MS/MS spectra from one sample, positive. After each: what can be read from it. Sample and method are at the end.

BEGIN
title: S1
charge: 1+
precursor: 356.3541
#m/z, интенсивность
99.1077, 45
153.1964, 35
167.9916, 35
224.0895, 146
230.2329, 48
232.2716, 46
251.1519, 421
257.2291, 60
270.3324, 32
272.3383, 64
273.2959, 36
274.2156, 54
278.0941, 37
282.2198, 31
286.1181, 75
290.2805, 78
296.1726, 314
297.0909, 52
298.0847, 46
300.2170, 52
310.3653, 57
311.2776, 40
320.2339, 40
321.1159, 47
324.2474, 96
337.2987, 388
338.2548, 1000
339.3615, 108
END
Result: Ion formula probably C22H46NO2+. This scan alone may not settle the call. Some main peaks are unassigned, so the spectrum may be mixed. Elutes at 584 s.

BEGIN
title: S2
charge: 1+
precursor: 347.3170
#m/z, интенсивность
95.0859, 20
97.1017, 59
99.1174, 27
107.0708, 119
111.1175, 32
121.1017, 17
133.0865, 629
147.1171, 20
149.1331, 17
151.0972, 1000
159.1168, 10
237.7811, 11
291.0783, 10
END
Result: [M+H]+ of C20H42O4; a weak lead is 2-[2-(2-tetradecoxyethoxy)ethoxy]ethanol, CCCCCCCCCCCCCCOCCOCCOCCO or something close to it. Class: Organooxygen compounds. Elutes at 593 s.
Assigned peaks: 151.0972 C6H15O4+; 107.0708 C4H11O3+; 97.1017 C7H13+
Ranked candidates for C20H42O4 [M+H]+: 0.41 2-[2-(2-tetradecoxyethoxy)ethoxy]ethanol, CCCCCCCCCCCCCCOCCOCCOCCO; 0.59 none of these

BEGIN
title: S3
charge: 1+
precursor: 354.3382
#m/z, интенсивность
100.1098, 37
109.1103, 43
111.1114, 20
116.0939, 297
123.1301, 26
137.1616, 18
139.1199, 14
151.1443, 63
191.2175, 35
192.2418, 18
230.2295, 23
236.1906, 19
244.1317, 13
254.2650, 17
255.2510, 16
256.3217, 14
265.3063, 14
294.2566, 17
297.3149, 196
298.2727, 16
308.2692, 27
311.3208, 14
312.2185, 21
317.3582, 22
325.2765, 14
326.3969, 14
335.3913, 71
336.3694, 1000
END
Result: Ion formula probably C22H44NO2+. Some main peaks are unassigned, so the spectrum may be mixed. Elutes at 572 s.

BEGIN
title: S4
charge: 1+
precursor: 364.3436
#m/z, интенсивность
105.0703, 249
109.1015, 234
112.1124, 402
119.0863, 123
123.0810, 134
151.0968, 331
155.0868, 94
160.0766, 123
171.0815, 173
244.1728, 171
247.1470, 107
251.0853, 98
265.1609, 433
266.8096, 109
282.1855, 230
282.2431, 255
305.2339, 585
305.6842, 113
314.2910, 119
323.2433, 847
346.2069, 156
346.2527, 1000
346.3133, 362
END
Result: The ion is C20H46NO4+. This ion alone may not settle the call. Elutes at 585 s.

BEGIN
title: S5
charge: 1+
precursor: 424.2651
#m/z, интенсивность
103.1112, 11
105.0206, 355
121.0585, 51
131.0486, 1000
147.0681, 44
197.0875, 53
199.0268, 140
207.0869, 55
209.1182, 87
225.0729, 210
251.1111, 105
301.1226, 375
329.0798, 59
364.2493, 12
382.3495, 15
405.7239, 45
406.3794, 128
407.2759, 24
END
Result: The ion is C30H34NO+. This scan alone may not settle the call. Elutes at 578 s.

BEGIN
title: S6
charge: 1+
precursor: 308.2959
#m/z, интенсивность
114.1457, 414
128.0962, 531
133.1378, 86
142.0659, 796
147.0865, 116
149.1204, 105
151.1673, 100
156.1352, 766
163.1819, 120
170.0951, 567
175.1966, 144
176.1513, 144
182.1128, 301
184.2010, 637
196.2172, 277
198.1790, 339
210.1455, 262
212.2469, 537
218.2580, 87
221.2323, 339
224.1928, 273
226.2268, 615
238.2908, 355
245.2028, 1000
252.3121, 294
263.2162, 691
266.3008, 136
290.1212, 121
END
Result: Ion formula probably C20H38NO+. This scan alone may not settle the call. Some main peaks are unassigned, so the spectrum may be mixed. Elutes at 590 s.

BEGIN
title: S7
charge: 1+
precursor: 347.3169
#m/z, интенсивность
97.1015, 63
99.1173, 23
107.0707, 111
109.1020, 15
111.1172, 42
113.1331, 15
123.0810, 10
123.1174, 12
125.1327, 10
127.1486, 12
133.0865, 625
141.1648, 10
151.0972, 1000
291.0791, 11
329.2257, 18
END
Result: [M+H]+ of C20H42O4; a weak lead is 2-[2-(2-tetradecoxyethoxy)ethoxy]ethanol, CCCCCCCCCCCCCCOCCOCCOCCO or something close to it. Class: Organooxygen compounds. Elutes at 585 s.
Assigned peaks: 151.0972 C6H15O4+; 111.1172 C8H15+; 107.0707 C4H11O3+; 97.1015 C7H13+
Ranked candidates for C20H42O4 [M+H]+: 0.41 2-[2-(2-tetradecoxyethoxy)ethoxy]ethanol, CCCCCCCCCCCCCCOCCOCCOCCO; 0.59 none of these

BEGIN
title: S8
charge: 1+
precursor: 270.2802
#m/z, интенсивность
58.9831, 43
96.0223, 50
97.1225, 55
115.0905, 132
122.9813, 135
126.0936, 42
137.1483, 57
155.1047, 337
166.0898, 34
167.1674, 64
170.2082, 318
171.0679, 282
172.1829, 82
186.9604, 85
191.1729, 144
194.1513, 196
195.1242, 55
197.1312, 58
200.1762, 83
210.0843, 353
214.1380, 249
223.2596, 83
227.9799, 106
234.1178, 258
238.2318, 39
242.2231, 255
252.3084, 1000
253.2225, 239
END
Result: Ion formula probably C17H36NO+. This scan alone may not settle the call. Some main peaks are unassigned, so the spectrum may be mixed. Elutes at 585 s.

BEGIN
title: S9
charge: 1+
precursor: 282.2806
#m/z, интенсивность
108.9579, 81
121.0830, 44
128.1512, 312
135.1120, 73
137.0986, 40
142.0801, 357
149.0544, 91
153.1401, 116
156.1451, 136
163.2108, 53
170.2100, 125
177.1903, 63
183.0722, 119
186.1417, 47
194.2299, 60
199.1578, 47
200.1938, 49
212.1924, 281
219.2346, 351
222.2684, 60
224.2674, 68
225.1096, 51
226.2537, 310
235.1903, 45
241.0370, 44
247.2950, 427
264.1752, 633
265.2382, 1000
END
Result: Ion formula probably C18H36NO+. This scan alone may not settle the call. Some main peaks are unassigned, so the spectrum may be mixed. Elutes at 576 s.

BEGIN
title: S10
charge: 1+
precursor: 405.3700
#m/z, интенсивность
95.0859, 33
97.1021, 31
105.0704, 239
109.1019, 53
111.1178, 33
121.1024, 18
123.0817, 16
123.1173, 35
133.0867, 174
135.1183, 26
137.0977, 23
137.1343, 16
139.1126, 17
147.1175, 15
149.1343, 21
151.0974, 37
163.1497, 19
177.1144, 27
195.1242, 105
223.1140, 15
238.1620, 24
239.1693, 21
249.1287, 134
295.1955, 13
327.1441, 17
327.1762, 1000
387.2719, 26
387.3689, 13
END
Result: Small ions: 133.0867 C6H13O3+, 109.1019 C8H13+, 105.0704 C8H9+. Elutes at 592 s.

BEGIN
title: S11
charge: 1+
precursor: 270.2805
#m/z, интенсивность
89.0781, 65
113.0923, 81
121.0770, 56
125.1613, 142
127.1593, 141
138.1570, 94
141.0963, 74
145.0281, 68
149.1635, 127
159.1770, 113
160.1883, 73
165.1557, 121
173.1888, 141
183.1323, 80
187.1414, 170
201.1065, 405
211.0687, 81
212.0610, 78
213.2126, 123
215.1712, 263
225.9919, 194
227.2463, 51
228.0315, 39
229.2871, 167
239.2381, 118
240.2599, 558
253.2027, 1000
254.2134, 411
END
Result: Ion formula probably C17H36NO+. This scan alone may not settle the call. Some main peaks are unassigned, so the spectrum may be mixed. Elutes at 583 s.

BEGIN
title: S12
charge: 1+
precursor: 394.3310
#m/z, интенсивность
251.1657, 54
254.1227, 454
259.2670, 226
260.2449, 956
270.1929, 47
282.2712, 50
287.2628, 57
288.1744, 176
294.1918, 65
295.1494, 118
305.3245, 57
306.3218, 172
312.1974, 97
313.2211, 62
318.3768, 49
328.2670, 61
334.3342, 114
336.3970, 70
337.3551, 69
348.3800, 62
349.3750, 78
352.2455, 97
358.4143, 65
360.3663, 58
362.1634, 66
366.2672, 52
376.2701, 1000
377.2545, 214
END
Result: Ion formula probably C22H45NNaO3+. This ion alone may not settle the call. Some main peaks are unassigned, so the spectrum may be mixed. Elutes at 583 s.

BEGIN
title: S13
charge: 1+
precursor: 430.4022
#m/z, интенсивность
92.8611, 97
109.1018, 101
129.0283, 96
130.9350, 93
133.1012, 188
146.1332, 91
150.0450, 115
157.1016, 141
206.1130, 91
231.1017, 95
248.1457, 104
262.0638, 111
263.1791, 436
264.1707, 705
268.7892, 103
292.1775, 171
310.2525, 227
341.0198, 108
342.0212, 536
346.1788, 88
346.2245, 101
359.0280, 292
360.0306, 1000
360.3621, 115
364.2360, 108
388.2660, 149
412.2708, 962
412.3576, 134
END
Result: Small ions: 157.1016 C12H13+, 133.1012 C10H13+, 109.1018 C8H13+. Elutes at 574 s.

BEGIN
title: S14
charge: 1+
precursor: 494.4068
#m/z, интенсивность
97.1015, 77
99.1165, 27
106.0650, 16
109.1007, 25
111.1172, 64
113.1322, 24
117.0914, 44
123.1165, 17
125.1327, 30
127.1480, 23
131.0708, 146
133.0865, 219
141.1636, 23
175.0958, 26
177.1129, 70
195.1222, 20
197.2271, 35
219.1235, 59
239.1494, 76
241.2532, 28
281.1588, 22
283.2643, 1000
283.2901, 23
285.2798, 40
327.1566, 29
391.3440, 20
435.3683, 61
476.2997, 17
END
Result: Ion formula probably C26H56NO7+. Some main peaks are unassigned, so the spectrum may be mixed. Elutes at 588 s.

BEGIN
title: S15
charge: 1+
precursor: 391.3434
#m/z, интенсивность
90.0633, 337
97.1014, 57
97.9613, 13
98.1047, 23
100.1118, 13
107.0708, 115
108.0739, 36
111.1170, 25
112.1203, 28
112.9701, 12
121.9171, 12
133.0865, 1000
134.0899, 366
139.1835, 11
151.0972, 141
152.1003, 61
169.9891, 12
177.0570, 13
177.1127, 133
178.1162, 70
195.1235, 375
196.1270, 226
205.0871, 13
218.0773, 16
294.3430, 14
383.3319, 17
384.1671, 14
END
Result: [M+H]+ of C22H46O5; a weak lead is 2-[2-[2-(2-tetradecoxyethoxy)ethoxy]ethoxy]ethanol, CCCCCCCCCCCCCCOCCOCCOCCOCCO or something close to it. Class: Organooxygen compounds. Elutes at 570 s.
Assigned peaks: 195.1235 C8H19O5+; 151.0972 C6H15O4+; 107.0708 C4H11O3+; 97.1014 C7H13+
Ranked candidates for C22H46O5 [M+H]+: 0.53 2-[2-[2-(2-tetradecoxyethoxy)ethoxy]ethoxy]ethanol, CCCCCCCCCCCCCCOCCOCCOCCOCCO; 0.47 none of these

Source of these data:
Species: Homo sapiens
Acquired on: LTQ Orbitrap Velos
This injection: time: 24 h; treatment: SARS-CoV-2 infection (USA-WA1/2020); material: cells; strain: HEK293T-ACE2
Data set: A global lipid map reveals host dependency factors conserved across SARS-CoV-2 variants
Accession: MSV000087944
